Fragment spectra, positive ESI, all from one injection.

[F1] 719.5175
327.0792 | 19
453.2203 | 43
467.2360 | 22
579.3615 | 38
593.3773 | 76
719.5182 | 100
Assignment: Ion formula probably C46H72O4P+. This scan alone may not settle the call. Confidence 0.72. RT 24.9 min.

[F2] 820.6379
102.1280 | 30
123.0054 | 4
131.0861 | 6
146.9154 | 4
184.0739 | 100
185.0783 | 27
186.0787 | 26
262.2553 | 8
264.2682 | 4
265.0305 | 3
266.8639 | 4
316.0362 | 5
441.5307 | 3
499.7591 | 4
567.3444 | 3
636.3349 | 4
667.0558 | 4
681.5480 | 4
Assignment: By mass alone: 131.0861 C10H11+, 102.1280 C6H16N+. RT 25.0 min.

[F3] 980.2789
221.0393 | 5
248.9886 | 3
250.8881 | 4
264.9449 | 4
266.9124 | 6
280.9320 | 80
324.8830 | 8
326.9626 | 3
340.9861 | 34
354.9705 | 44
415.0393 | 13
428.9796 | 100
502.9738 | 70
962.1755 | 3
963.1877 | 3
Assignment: Likely siloxane background ion. This scan alone may not settle the call. Confidence 0.93. RT 25.0 min.

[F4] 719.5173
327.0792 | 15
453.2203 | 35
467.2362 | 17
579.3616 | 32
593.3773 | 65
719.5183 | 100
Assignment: Ion formula probably C46H72O4P+. This scan alone may not settle the call. Confidence 0.72. RT 25.1 min.

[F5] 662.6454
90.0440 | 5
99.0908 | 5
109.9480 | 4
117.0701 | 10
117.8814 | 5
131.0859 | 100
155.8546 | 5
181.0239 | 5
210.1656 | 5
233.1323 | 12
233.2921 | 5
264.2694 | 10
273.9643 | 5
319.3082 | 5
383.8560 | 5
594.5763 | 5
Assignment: Candidate ion formulas, none certain: C43H84NO3+ (score 0.71, explains 48%). The first would be C43H83NO3 as [M+H]+. If C43H84NO3+: fragment formulas: 264.2694 C18H34N+, 131.0859 C10H11+, 117.0701 C9H9+. RT 25.1 min.

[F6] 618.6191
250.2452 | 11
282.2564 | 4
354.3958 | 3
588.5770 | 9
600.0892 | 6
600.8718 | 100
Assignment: Ion formula probably C41H80NO2+. Some main peaks are unassigned, so the spectrum may be mixed. RT 25.2 min.

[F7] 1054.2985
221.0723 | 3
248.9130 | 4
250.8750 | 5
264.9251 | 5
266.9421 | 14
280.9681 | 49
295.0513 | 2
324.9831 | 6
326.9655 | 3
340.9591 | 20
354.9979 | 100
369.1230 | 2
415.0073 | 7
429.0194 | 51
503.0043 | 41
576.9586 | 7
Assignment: Likely siloxane background ion. This scan alone may not settle the call. Confidence 0.93. RT 25.2 min.

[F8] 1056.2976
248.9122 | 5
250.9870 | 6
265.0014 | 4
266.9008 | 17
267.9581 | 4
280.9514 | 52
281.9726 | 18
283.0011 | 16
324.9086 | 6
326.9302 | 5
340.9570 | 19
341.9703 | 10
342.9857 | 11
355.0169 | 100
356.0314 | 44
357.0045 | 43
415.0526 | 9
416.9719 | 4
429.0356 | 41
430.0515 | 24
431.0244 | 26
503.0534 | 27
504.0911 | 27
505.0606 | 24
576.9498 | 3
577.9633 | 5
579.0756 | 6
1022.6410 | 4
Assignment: Likely siloxane background ion. This scan alone may not settle the call. Confidence 0.93. RT 25.3 min.

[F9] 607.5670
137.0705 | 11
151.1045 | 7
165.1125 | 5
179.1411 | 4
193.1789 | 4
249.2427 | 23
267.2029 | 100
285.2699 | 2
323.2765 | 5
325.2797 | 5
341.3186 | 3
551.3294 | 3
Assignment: Composition C39H75O4+; not identified further. This scan alone may not settle the call. Some main peaks are unassigned, so the spectrum may be mixed. RT 25.3 min.

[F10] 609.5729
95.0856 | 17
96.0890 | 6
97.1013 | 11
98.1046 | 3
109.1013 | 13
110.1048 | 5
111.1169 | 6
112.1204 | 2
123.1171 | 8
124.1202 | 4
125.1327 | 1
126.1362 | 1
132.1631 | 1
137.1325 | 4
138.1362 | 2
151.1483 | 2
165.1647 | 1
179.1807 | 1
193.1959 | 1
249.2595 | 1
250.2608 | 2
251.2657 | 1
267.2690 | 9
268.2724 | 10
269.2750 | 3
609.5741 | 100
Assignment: By mass alone: 151.1483 C11H19+, 137.1325 C10H17+, 125.1327 C9H17+, 123.1171 C9H15+, 111.1169 C8H15+, 109.1013 C8H13+, 97.1013 C7H13+, 95.0856 C7H11+. Candidate ion formulas, none certain: C41H73N2O+ (score 0.42, explains 58%). RT 25.4 min.

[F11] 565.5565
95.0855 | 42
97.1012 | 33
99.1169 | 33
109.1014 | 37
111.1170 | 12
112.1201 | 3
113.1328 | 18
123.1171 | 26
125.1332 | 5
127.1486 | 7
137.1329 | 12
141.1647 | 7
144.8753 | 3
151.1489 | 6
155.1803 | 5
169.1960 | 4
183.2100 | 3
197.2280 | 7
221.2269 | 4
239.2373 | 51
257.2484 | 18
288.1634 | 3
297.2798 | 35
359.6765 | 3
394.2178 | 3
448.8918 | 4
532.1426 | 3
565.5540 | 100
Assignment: Ion formula probably C37H73O3+. This ion alone may not settle the call. Confidence 0.63. RT 25.4 min.

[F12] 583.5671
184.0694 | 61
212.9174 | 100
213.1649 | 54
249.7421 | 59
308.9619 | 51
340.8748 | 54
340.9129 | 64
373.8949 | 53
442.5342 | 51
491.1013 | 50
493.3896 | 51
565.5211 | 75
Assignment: Likely inorganic or metal-containing ion. Confidence 0.65. RT 25.4 min.

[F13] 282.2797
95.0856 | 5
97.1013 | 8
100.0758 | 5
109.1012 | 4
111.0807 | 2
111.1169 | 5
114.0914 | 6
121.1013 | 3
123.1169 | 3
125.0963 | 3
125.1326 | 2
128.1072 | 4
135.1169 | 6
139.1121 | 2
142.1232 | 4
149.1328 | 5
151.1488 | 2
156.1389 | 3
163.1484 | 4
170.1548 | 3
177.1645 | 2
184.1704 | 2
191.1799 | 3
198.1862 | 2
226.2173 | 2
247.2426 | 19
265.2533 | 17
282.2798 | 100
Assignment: Mass differences fit NH3 to 265.2533, H2O + NH3 to 247.2426, C4H8 to 226.2173. Main product ions: 265.2533 C18H33O+, 247.2426 C18H31+, 114.0914 C6H12NO+, 97.1013 C7H13+. Tentatively the lipid FA 18:1 amide (C18H35NO, [M+H]+). Confidence 0.61. RT 25.4 min.

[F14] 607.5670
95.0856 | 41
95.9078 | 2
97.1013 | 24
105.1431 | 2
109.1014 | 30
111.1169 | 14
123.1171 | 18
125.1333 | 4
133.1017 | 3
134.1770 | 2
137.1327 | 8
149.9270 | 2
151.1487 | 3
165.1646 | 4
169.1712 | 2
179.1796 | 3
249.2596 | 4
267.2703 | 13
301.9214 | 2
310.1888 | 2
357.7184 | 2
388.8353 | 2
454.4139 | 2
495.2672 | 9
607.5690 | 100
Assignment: Main product ions: 137.1327 C10H17+, 123.1171 C9H15+, 111.1169 C8H15+, 109.1014 C8H13+, 97.1013 C7H13+, 95.0856 C7H11+. Composition C39H75O4+; not identified further. Class: Glycerolipids. Confidence 1.00. RT 25.5 min.

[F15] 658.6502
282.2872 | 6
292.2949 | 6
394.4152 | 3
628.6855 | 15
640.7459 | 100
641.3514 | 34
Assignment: Composition C44H84NO2+; not identified further. This scan alone may not settle the call. Some main peaks are unassigned, so the spectrum may be mixed. RT 25.5 min.

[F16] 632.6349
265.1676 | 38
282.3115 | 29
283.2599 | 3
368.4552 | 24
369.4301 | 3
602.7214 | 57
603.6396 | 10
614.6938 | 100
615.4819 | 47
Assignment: Ion formula probably C42H82NO2+. This scan alone may not settle the call. Some main peaks are unassigned, so the spectrum may be mixed. RT 25.6 min.

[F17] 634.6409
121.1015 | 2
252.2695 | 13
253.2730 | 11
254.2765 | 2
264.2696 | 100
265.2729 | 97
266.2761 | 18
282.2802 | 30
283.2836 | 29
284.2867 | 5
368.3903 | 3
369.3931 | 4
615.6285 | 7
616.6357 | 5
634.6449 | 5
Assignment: Ion formula probably C42H82NO2+. What was isolated is the M+2 isotope of that ion. RT 25.6 min.

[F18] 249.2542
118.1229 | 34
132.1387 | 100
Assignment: By mass alone: 132.1387 C7H18NO+, 118.1229 C6H16NO+. RT 25.7 min.

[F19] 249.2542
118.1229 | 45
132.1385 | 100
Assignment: By mass alone: 132.1385 C7H18NO+, 118.1229 C6H16NO+. RT 25.9 min.

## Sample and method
Sample origin: Homo sapiens
Instrument: LTQ Orbitrap Velos
Strain: HEK293T-ACE2
Treatment: SARS-CoV-2 infection (USA-WA1/2020)
Material: cells
Dataset: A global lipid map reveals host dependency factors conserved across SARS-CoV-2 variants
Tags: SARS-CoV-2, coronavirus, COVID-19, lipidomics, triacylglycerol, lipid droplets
